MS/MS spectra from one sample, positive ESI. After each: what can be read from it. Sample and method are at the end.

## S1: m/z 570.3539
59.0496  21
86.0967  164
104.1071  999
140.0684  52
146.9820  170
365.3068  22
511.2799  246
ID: Tentatively the lipid LPC 20:2 (C28H54NO7P, [M+Na]+). Confidence 0.53. tR 396 s.
Peak assignments: 86.0967 C5H12N+; 104.1071 C5H14NO+; 140.0684 C5H11NNaO2+; 146.9820 C2H5NaO4P+; 511.2799 C25H45NaO7P+ (loss of C3H9N)

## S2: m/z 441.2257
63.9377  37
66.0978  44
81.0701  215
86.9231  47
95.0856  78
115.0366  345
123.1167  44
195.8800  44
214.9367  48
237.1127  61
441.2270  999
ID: Tentative composition C24H34NaO6+. A better scan would help confirm this. Confidence 0.72. tR 399 s.
Peak assignments: 81.0701 C6H9+; 95.0856 C7H11+; 115.0366 C3H8NaO3+; 123.1167 C9H15+; 237.1127 C13H17O4+; 441.2270 precursor

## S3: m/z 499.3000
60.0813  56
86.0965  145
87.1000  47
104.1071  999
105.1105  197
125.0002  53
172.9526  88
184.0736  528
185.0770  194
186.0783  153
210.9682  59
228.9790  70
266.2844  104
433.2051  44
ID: Small ions: 104.1071 C5H14NO+, 86.0965 C5H12N+, 60.0813 C3H10N+. Possible markers: 104.1071 (choline). No formula scored well. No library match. tR 383 s.

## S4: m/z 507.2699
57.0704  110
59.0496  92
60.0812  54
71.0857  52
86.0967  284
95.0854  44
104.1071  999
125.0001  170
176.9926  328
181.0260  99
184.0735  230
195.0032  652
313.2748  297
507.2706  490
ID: Small ions: 104.1071 C5H14NO+, 86.0967 C5H12N+, 71.0857 C5H11+, 60.0812 C3H10N+, 59.0496 C3H7O+, 57.0704 C4H9+. Possible markers: 104.1071 (choline). No formula scored well. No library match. tR 400 s.

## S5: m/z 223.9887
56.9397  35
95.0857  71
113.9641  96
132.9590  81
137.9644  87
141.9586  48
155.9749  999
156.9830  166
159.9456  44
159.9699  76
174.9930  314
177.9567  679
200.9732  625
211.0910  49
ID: Reads as inorganic or metal-containing ion. Confidence 0.80. tR 395 s.

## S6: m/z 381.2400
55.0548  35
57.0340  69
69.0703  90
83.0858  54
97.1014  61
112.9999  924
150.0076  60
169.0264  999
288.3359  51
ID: Tentative composition C23H34NaO3+. This ion alone may not settle the call. Confidence 0.75. tR 406 s.
Peak assignments: 57.0340 C3H5O+; 69.0703 C5H9+; 83.0858 C6H11+; 97.1014 C7H13+; 169.0264 C9H6NaO2+

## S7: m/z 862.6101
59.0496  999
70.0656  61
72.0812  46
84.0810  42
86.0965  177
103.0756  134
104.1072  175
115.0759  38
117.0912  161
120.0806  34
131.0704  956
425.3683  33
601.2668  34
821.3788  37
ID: Small ions: 131.0704 C6H11O3+, 117.0912 C6H13O2+, 104.1072 C5H14NO+, 103.0756 C5H11O2+, 86.0965 C5H12N+, 70.0656 C4H8N+, 59.0496 C3H7O+. Possible markers: 104.1072 (choline), 86.0965 (leucine or isoleucine immonium). No formula scored well. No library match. tR 385 s.

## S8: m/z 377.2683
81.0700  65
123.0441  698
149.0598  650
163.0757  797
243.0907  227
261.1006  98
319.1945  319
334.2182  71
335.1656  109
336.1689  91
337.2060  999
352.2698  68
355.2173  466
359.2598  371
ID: Tentative composition C23H37O4+. This ion alone may not settle the call. Confidence 0.58. tR 393 s.
Peak assignments: 81.0700 C6H9+; 123.0441 C7H7O2+; 149.0598 C9H9O2+; 163.0757 C10H11O2+; 359.2598 C23H35O3+ (loss of H2O)

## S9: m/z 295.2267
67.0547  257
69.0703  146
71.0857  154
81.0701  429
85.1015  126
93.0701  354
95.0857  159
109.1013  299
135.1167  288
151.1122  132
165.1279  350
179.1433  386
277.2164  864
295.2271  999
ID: Likely the lipid FA 18:3;O (C18H30O3, [M+H]+). Confidence 0.83. tR 387 s.
Peak assignments: 67.0547 C5H7+; 69.0703 C5H9+; 71.0857 C5H11+; 81.0701 C6H9+; 85.1015 C6H13+; 93.0701 C7H9+; 95.0857 C7H11+; 109.1013 C8H13+; 135.1167 C10H15+; 151.1122 C10H15O+; 165.1279 C11H17O+; 179.1433 C12H19O+; 277.2164 C18H29O2+ (loss of H2O); 295.2271 precursor

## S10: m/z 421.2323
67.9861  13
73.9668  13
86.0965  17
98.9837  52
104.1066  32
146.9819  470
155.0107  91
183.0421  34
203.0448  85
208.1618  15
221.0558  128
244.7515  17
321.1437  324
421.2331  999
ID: Likely Tri(butoxyethyl)phosphate, CCCCOCCOP(=O)(OCCOCCCC)OCCOCCCC (C18H39O7P, [M+Na]+). Class: Organic phosphoric acids and derivatives. Confidence 0.85. tR 392 s.
Candidates for C18H39O7P [M+Na]+, with the chance of each: Tri(butoxyethyl)phosphate, CCCCOCCOP(=O)(OCCOCCCC)OCCOCCCC (0.85); tris[2-(2-methylpropoxy)ethyl] phosphate, CC(C)COCCOP(=O)(OCCOCC(C)C)OCCOCC(C)C (0.03); none of these (0.12)
Peak assignments: 146.9819 C2H5NaO4P+; 203.0448 C6H13NaO4P+; 221.0558 C6H15NaO5P+; 321.1437 C12H27NaO6P+; 421.2331 precursor

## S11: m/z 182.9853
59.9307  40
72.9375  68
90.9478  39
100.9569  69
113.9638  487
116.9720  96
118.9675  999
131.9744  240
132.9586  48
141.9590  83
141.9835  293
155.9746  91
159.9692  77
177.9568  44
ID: Reads as inorganic or metal-containing ion. Confidence 0.80. tR 388 s.

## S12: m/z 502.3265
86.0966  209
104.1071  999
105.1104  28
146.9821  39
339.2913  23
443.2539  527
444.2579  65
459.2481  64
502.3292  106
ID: Ion C24H50NNaO6P+, likely [M+Na]+ of C24H50NO6P; structure open. Class: Glycerophospholipids. Confidence 1.00. tR 385 s.
Peak assignments: 86.0966 C5H12N+; 104.1071 C5H14NO+; 443.2539 C21H41NaO6P+ (loss of C3H9N); 502.3292 precursor

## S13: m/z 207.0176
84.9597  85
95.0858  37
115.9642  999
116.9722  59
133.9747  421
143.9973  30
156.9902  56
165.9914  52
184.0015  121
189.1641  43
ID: Reads as inorganic or metal-containing ion. Confidence 0.80. tR 389 s.

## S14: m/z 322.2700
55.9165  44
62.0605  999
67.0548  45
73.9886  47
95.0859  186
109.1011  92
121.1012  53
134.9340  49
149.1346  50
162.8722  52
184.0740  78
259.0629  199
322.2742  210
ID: Small ions: 121.1012 C9H13+, 109.1011 C8H13+, 95.0859 C7H11+, 62.0605 C2H8NO+. No formula scored well. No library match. tR 393 s.

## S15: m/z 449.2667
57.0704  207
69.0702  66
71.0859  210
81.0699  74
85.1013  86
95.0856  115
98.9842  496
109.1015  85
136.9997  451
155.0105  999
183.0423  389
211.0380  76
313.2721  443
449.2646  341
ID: Ion C22H42O7P+, likely [M+H]+ of C22H41O7P; structure open. This ion alone may not settle the call. Confidence 0.76. tR 397 s.
Peak assignments: 57.0704 C4H9+; 69.0702 C5H9+; 71.0859 C5H11+; 81.0699 C6H9+; 85.1013 C6H13+; 95.0856 C7H11+; 98.9842 H4O4P+; 109.1015 C8H13+; 136.9997 C3H6O4P+; 155.0105 C3H8O5P+; 183.0423 C5H12O5P+; 449.2646 precursor

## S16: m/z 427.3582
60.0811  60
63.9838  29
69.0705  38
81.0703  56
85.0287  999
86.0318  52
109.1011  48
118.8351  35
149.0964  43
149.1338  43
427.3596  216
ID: Tentative formulas, best first: C29H47O2+ (score 0.66, explains 64%). Assuming C29H47O2+: peaks explained: 149.0964 C10H13O+, 109.1011 C8H13+, 85.0287 C4H5O2+, 81.0703 C6H9+. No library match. tR 398 s.

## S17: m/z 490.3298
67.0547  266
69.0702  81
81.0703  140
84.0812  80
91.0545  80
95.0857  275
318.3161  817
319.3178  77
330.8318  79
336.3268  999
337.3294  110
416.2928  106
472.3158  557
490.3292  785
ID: Tentatively the lipid LPE O-20:3 (C25H48NO6P, [M+H]+). Confidence 0.85. tR 402 s.
Peak assignments: 67.0547 C5H7+; 69.0702 C5H9+; 81.0703 C6H9+; 84.0812 C5H10N+; 91.0545 C7H7+; 95.0857 C7H11+; 318.3161 C22H40N+; 336.3268 C22H42NO+; 416.2928 C22H43NO4P+ (loss of C3H6O2); 490.3292 precursor

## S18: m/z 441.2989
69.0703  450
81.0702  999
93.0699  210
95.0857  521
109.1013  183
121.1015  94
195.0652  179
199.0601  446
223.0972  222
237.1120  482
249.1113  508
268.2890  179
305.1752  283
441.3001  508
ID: Ion C28H41O4+, likely [M+H]+ of C28H40O4; structure open. A better scan would help confirm this. Confidence 0.78. tR 387 s.
Candidates for C28H40O4 [M+H]+, with the chance of each: CC(C)=CCCC(C)=CCC1(CC=C(C)C)C(=O)C(CC=C(C)C)=C(O)C(C(=O)O)=C1C (0.04); CC(=O)C1=C(O)C2(CC=C(C)C)CC(CC=C(C)C)C(C)(C)C(CC=C(C)C)(C1=O)C2=O (0.03); CC(C)=CCC(=O)C1=C(O)C2(C)CC(CC=C(C)C)C(C)(C)C(CC=C(C)C)(C1=O)C2=O (0.03); CC(=O)c1c(O)cc(OCC=C(C)CCC=C(C)C)c(CC=C(C)CCC=C(C)C)c1O (0.03); none of these (0.87)
Peak assignments: 69.0703 C5H9+; 81.0702 C6H9+; 93.0699 C7H9+; 95.0857 C7H11+; 109.1013 C8H13+; 121.1015 C9H13+; 195.0652 C10H11O4+; 223.0972 C12H15O4+; 237.1120 C13H17O4+; 305.1752 C18H25O4+; 441.3001 precursor

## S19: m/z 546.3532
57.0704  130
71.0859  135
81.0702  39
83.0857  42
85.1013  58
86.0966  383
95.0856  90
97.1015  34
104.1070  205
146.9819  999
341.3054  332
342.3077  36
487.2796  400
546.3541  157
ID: Ion C26H54NNaO7P+, likely [M+Na]+ of C26H54NO7P; structure open. Class: Glycerophospholipids. Confidence 1.00. tR 404 s.
Peak assignments: 57.0704 C4H9+; 71.0859 C5H11+; 83.0857 C6H11+; 85.1013 C6H13+; 86.0966 C5H12N+; 95.0856 C7H11+; 104.1070 C5H14NO+; 146.9819 C2H5NaO4P+; 341.3054 C21H41O3+; 487.2796 C23H45NaO7P+ (loss of C3H9N); 546.3541 precursor

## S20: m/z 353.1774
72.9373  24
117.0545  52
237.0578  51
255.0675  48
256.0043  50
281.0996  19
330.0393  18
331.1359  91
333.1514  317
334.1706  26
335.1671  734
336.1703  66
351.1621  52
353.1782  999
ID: Neutral losses: H2O to 335.1671. Tentative formulas, best first: C19H29O4S+ (score 0.79, explains 51%). If right, neutral C19H28O4S, [M+H]+. Assuming C19H29O4S+: peaks explained: 335.1671 C19H27O3S+, 237.0578 C12H13O3S+, 117.0545 C5H9O3+. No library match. tR 386 s.

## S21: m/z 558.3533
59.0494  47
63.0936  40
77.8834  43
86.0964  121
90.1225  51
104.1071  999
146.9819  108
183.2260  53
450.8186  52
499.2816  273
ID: Tentatively the lipid LPC 19:1 (C27H54NO7P, [M+Na]+). Confidence 0.94. tR 404 s.
Peak assignments: 59.0494 C3H7O+; 86.0964 C5H12N+; 104.1071 C5H14NO+; 146.9819 C2H5NaO4P+; 499.2816 C24H45NaO7P+ (loss of C3H9N)

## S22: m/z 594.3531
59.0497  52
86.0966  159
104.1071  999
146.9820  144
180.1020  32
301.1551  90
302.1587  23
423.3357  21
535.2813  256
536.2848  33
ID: Tentatively the lipid LPC 22:4 (C30H54NO7P, [M+Na]+). Confidence 0.62. tR 390 s.
Peak assignments: 59.0497 C3H7O+; 86.0966 C5H12N+; 104.1071 C5H14NO+; 146.9820 C2H5NaO4P+; 301.1551 C13H27NaO4P+; 535.2813 C27H45NaO7P+ (loss of C3H9N)

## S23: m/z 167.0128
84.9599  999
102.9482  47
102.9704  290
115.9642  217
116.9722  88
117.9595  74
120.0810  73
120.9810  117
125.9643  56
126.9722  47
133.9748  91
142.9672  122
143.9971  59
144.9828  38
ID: Reads as inorganic or metal-containing ion. Confidence 0.80. tR 390 s.

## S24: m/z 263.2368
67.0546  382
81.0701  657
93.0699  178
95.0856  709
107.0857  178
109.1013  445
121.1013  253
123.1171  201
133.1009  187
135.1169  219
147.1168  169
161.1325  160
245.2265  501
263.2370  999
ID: Composition C18H31O+; not identified further. Class: Fatty Acyls. Confidence 1.00. tR 389 s.
Peak assignments: 67.0546 C5H7+; 81.0701 C6H9+; 93.0699 C7H9+; 95.0856 C7H11+; 107.0857 C8H11+; 109.1013 C8H13+; 121.1013 C9H13+; 123.1171 C9H15+; 133.1009 C10H13+; 135.1169 C10H15+; 147.1168 C11H15+; 161.1325 C12H17+; 245.2265 C18H29+ (loss of H2O); 263.2370 precursor

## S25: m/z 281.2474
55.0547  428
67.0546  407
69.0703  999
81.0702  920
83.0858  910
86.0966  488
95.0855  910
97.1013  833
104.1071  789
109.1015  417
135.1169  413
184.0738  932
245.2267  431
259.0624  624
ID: Neutral losses: 2 H2O to 245.2267. Small ions: 135.1169 C10H15+, 109.1015 C8H13+, 97.1013 C7H13+, 95.0855 C7H11+, 83.0858 C6H11+, 81.0702 C6H9+, 69.0703 C5H9+, 67.0546 C5H7+, 55.0547 C4H7+. No formula scored well. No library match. tR 394 s.

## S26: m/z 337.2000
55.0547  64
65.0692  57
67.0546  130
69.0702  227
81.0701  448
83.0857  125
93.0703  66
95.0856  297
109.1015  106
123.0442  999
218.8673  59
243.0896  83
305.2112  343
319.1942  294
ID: Small ions: 123.0442 C7H7O2+, 109.1015 C8H13+, 95.0856 C7H11+, 93.0703 C7H9+, 83.0857 C6H11+, 81.0701 C6H9+, 69.0702 C5H9+, 67.0546 C5H7+, 55.0547 C4H7+. Tentative formulas, best first: C19H29O5+ (score 0.39, explains 76%). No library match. tR 395 s.

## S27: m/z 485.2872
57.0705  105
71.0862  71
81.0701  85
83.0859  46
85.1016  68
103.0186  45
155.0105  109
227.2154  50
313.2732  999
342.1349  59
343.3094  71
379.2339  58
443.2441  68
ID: Tentatively the lipid LPG 16:0 (C22H45O9P, [M+H]+). A better scan would help confirm this. Confidence 0.67. tR 401 s.
Peak assignments: 57.0705 C4H9+; 71.0862 C5H11+; 81.0701 C6H9+; 83.0859 C6H11+; 85.1016 C6H13+; 155.0105 C3H8O5P+; 313.2732 C19H37O3+

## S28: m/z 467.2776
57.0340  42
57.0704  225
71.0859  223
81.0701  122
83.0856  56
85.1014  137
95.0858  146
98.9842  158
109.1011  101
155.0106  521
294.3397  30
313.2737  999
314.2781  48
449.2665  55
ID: Tentative composition C22H44O8P+. Class: Glycerophospholipids. Confidence 0.68. tR 397 s.
Peak assignments: 57.0340 C3H5O+; 57.0704 C4H9+; 71.0859 C5H11+; 81.0701 C6H9+; 83.0856 C6H11+; 85.1014 C6H13+; 95.0858 C7H11+; 98.9842 H4O4P+; 109.1011 C8H13+; 155.0106 C3H8O5P+; 313.2737 C19H37O3+; 449.2665 C22H42O7P+ (loss of H2O)

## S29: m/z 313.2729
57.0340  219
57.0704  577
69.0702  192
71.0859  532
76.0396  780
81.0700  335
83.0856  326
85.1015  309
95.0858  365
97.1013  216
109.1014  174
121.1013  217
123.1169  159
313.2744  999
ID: Composition C19H37O3+; not identified further. Class: Glycerolipids. Confidence 1.00. tR 391 s.
Peak assignments: 57.0340 C3H5O+; 57.0704 C4H9+; 69.0702 C5H9+; 71.0859 C5H11+; 81.0700 C6H9+; 83.0856 C6H11+; 85.1015 C6H13+; 95.0858 C7H11+; 97.1013 C7H13+; 109.1014 C8H13+; 121.1013 C9H13+; 123.1169 C9H15+; 313.2744 precursor

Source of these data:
Source: Mus musculus
MS platform: Q Exactive
Study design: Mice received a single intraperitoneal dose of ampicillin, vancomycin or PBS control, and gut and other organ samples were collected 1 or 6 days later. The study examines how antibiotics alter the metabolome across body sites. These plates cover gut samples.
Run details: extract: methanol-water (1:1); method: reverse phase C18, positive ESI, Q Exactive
Dataset: ABX 3D Mouse Plates 1-16
